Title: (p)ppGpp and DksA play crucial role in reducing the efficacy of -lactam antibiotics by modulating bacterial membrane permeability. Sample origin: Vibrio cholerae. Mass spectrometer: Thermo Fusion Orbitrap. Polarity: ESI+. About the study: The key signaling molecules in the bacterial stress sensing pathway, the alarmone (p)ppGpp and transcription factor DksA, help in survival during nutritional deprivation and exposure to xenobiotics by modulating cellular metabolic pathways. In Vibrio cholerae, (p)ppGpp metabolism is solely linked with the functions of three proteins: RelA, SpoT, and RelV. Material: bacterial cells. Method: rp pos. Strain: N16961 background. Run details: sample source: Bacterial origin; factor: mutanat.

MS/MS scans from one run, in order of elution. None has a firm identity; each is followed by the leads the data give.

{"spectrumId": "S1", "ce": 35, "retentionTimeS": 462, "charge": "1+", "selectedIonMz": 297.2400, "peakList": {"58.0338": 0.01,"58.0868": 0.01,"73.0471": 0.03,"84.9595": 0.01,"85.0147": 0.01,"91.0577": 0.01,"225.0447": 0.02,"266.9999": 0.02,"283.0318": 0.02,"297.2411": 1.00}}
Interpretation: Reads as siloxane background ion. A better scan would help confirm this. Estimated probability 0.93.

{"spectrumId": "S2", "ce": 35, "retentionTimeS": 462, "charge": "1+", "selectedIonMz": 283.2243, "peakList": {"55.0545": [0.03, "C4H7+"],"57.0701": [0.04, "C4H9+"],"61.0669": 0.03,"69.0701": [0.03, "C5H9+"],"80.9482": 0.06,"81.0702": [0.03, "C6H9+"],"83.0856": [0.03, "C6H11+"],"95.0860": [0.03, "C7H11+ (C8H21NaO3 lost)"],"97.1016": [0.03, "C7H13+ (C8H19NaO3 lost)"],"119.0830": 0.02,"283.2254": [1.00, "C15H32NaO3+ precursor"]}}
Interpretation: Ion C15H32NaO3+, likely [M+Na]+ of C15H32O3; structure open. This ion alone may not settle the call. Estimated probability 0.90.

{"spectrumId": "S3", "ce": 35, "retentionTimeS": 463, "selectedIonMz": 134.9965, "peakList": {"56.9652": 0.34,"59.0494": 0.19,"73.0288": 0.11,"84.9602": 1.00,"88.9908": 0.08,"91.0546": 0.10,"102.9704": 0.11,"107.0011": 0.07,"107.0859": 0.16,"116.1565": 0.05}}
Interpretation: Likely calcium adduct ion: CaC2H7O4+. Estimated probability 0.78.

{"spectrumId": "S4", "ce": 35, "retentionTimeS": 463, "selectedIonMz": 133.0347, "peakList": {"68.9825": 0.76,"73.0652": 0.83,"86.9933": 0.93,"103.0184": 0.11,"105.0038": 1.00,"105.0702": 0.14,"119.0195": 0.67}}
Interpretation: Likely magnesium adduct ion: MgC3H9O4+. Estimated probability 0.97. The spectrum may be mixed.

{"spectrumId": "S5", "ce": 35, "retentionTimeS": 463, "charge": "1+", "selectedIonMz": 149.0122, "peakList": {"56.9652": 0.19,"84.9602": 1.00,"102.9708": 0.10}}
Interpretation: Likely calcium adduct ion: CaC3H9O4+. Estimated probability 0.96. The spectrum may be mixed.

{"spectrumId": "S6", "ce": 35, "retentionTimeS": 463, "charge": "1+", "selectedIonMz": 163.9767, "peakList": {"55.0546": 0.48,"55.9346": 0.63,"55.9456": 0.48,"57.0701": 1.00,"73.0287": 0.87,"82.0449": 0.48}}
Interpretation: Reads as inorganic or metal-containing ion. A better scan would help confirm this. Estimated probability 0.78.

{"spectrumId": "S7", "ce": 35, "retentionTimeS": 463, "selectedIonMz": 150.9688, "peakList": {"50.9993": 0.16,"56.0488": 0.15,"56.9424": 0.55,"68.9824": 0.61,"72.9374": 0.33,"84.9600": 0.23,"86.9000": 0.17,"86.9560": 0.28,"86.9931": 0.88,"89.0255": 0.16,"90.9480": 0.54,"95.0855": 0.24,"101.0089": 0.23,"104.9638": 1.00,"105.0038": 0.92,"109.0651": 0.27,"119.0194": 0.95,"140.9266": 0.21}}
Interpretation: Likely iron adduct ion: FeC2H7O4+. Estimated probability 0.97.

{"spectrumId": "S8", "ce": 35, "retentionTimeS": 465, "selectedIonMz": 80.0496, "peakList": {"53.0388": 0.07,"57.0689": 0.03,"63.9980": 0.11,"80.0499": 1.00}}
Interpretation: Best ion formula, uncertain: C5H6N+.
